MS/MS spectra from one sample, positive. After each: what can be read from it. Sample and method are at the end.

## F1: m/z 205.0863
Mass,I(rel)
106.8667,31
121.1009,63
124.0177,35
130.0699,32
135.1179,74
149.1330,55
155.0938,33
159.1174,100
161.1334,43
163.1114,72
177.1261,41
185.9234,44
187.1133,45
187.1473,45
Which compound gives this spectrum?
Best ion formula, uncertain: C12H13O3+. This scan alone may not settle the call. Observed at 6.8 min.

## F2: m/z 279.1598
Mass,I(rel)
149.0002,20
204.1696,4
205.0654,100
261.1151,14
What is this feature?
Composition C16H23O4+; not identified further. This scan alone may not settle the call. Much of the strong signal is not assigned to this ion. Observed at 6.1 min.

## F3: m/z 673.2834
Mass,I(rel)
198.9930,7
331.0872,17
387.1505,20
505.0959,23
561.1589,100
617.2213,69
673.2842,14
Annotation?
Ranked ion formulas (unconfirmed): C33H46NaO13+ (score 0.26, explains 93%). Neutral losses: C4H8 to 617.2213. Observed at 6.3 min.

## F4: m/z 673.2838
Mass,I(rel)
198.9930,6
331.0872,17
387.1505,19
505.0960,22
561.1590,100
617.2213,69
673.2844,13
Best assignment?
Ranked ion formulas (unconfirmed): C33H46NaO13+ (score 0.57, explains 94%). If right, neutral C33H46O13, [M+Na]+. Under C33H46NaO13+: fragments: 617.2213 C29H38NaO13+, 561.1590 C25H30NaO13+, 505.0960 C21H22NaO13+, 387.1505 C14H27O12+, 331.0872 C10H19O12+. Neutral losses: C4H8 to 617.2213. Observed at 6.1 min.

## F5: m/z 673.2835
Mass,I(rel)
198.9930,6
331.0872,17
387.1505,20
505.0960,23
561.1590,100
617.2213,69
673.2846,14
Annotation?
Ranked ion formulas (unconfirmed): C33H46NaO13+ (score 0.29, explains 94%). Neutral losses: C4H8 to 617.2213. Observed at 6.5 min.

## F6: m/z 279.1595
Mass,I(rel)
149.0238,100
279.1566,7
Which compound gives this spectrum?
[M+H]+ of C16H22O4; a weak lead is Dibutyl phthalate, CCCCOC(=O)c1ccccc1C(=O)OCCCC or something close to it. Class: Benzene and substituted derivatives. Confidence 0.52. Observed at 6.7 min.
Ranked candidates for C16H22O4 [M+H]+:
  Dibutyl phthalate, CCCCOC(=O)c1ccccc1C(=O)OCCCC 52%
  Diisobutyl phthalate, CC(C)COC(=O)c1ccccc1C(=O)OCC(C)C 7%
  MEHP, CCCCC(CC)COC(=O)c1ccccc1C(=O)O 5%
  something else 36%
Peak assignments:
  279.1566 C16H23O4+ precursor
  149.0238 C8H5O3+

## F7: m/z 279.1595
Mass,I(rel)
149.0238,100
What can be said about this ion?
C16H23O4+; most likely C16H22O4 as [M+H]+. No structure assigned. Class: Benzene and substituted derivatives. Confidence 0.85. Observed at 6.5 min.
Ranked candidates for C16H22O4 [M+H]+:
  Dibutyl phthalate, CCCCOC(=O)c1ccccc1C(=O)OCCCC 30%
  Octyl hydrogen phthalate, CCCCCCCCOC(=O)c1ccccc1C(=O)O 7%
  Diisobutyl phthalate, CC(C)COC(=O)c1ccccc1C(=O)OCC(C)C 6%
  something else 57%
Peak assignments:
  149.0238 C8H5O3+

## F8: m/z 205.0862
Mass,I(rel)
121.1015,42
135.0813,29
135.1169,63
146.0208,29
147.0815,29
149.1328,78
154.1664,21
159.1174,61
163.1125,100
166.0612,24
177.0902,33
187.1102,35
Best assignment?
Best ion formula, uncertain: C12H13O3+. This scan alone may not settle the call. Observed at 6.6 min.

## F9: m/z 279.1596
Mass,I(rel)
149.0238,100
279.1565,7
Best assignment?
[M+H]+ of C16H22O4; a weak lead is Dibutyl phthalate, CCCCOC(=O)c1ccccc1C(=O)OCCCC or something close to it. Class: Benzene and substituted derivatives. Confidence 0.51. Observed at 6.4 min.
Ranked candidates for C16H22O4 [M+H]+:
  Dibutyl phthalate, CCCCOC(=O)c1ccccc1C(=O)OCCCC 51%
  Diisobutyl phthalate, CC(C)COC(=O)c1ccccc1C(=O)OCC(C)C 7%
  MEHP, CCCCC(CC)COC(=O)c1ccccc1C(=O)O 5%
  something else 37%
Peak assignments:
  279.1565 C16H23O4+ precursor
  149.0238 C8H5O3+

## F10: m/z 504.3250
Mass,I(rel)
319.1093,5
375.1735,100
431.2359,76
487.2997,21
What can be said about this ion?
Best ion formula, uncertain: C29H47NO4P+. Confidence 0.59. Observed at 6.1 min.
Ranked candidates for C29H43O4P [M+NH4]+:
  CC(C)(C)c1cc2c(c(C(C)(C)C)c1)OP(=O)(O)Oc1c(cc(C(C)(C)C)cc1C(C)(C)C)C2 47%
  something else 53%
Peak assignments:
  487.2997 C29H44O4P+
  431.2359 C25H36O4P+
  375.1735 C21H28O4P+
  319.1093 C17H20O4P+

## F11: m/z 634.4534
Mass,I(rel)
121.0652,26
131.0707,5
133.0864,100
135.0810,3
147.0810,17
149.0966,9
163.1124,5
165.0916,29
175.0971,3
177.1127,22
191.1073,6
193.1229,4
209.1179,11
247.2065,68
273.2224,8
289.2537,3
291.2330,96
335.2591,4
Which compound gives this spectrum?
Tentatively Nonoxynol-9, CCCCCCCCCc1ccc(OCCOCCOCCOCCOCCOCCOCCOCCOCCO)cc1 (C33H60O10, [M+NH4]+). Class: Phenol ethers. Confidence 0.52. Observed at 6.4 min.
Ranked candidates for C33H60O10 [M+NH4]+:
  Nonoxynol-9, CCCCCCCCCc1ccc(OCCOCCOCCOCCOCCOCCOCCOCCOCCO)cc1 52%
  CCC(C)CCC(CC)c1ccc(OCCOCCOCCOCCOCCOCCOCCOCCOCCO)cc1 7%
  CCC(C)CC(C)(CC)c1ccc(OCCOCCOCCOCCOCCOCCOCCOCCOCCO)cc1 6%
  CCCCCCC(C)(C)c1ccc(OCCOCCOCCOCCOCCOCCOCCOCCOCCO)cc1 5%
  something else 30%
Peak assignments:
  291.2330 C19H31O2+
  273.2224 C19H29O+
  247.2065 C17H27O+
  209.1179 C12H17O3+
  191.1073 C12H15O2+
  177.1127 C8H17O4+
  165.0916 C10H13O2+
  163.1124 C11H15O+
  149.0966 C10H13O+
  147.0810 C10H11O+
  133.0864 C6H13O3+
  131.0707 C6H11O3+
  121.0652 C8H9O+

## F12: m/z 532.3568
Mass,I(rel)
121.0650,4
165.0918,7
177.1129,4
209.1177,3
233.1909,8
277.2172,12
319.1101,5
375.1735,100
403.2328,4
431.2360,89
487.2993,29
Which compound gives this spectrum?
Ranked ion formulas (unconfirmed): C31H51NO4P+ (score 0.54, explains 93%). If right, neutral C31H50NO4P, [M+H]+. Under C31H51NO4P+: peaks explained: 487.2993 C29H44O4P+, 431.2360 C25H36O4P+, 375.1735 C21H28O4P+, 319.1101 C17H20O4P+, 233.1909 C16H25O+, 121.0650 C8H9O+. Neutral losses: C2H7N to 487.2993. Observed at 6.1 min.

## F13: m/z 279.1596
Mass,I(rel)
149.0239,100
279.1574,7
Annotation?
[M+H]+ of C16H22O4; a weak lead is Dibutyl phthalate, CCCCOC(=O)c1ccccc1C(=O)OCCCC or something close to it. Class: Benzene and substituted derivatives. Confidence 0.51. Observed at 6.2 min.
Ranked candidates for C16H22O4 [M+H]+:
  Dibutyl phthalate, CCCCOC(=O)c1ccccc1C(=O)OCCCC 51%
  Diisobutyl phthalate, CC(C)COC(=O)c1ccccc1C(=O)OCC(C)C 7%
  MEHP, CCCCC(CC)COC(=O)c1ccccc1C(=O)O 5%
  something else 37%
Peak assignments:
  279.1574 C16H23O4+ precursor
  149.0239 C8H5O3+

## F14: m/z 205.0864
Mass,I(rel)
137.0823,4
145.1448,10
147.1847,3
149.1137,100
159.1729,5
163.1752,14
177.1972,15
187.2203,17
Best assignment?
Best ion formula, uncertain: C12H13O3+. This scan alone may not settle the call. Much of the strong signal is not assigned to this ion. Observed at 6.5 min.

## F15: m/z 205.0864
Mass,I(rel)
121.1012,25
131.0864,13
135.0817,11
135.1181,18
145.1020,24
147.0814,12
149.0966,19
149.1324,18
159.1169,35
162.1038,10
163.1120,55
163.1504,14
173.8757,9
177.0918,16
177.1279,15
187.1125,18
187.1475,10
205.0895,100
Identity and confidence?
Best ion formula, uncertain: C12H13O3+. This scan alone may not settle the call. Observed at 6.5 min.

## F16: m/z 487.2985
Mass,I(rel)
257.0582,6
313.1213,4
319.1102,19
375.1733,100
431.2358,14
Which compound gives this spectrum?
Tentatively CC(C)(C)c1cc2c(c(C(C)(C)C)c1)OP(=O)(O)Oc1c(cc(C(C)(C)C)cc1C(C)(C)C)C2 (C29H43O4P, [M+H]+). Class: Organic phosphoric acids and derivatives. Confidence 0.53. Observed at 6.1 min.
Ranked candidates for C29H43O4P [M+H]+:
  CC(C)(C)c1cc2c(c(C(C)(C)C)c1)OP(=O)(O)Oc1c(cc(C(C)(C)C)cc1C(C)(C)C)C2 53%
  CC(C)(C)c1ccc2c(C(C)(C)C)c1Cc1c(C(C)(C)C)ccc(c1C(C)(C)C)OP(=O)(O)O2 4%
  COP1(=O)Oc2c(cc(C(C)(C)C)cc2C(C)(C)C)-c2cc(C(C)(C)C)cc(C(C)(C)C)c2O1 4%
  CC(C)(C)c1cc2c(c(C(C)(C)C)c1)Cc1c(cc(C(C)(C)C)cc1C(C)(C)C)OP(=O)(O)O2 4%
  something else 35%
Peak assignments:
  431.2358 C25H36O4P+
  375.1733 C21H28O4P+
  319.1102 C17H20O4P+

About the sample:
Organism or sample type: Homo sapiens
Instrument: LTQ Velos ETD
Method: LC-MS/MS lipidomics, positive mode
Material: cerebrospinal fluid
Clinical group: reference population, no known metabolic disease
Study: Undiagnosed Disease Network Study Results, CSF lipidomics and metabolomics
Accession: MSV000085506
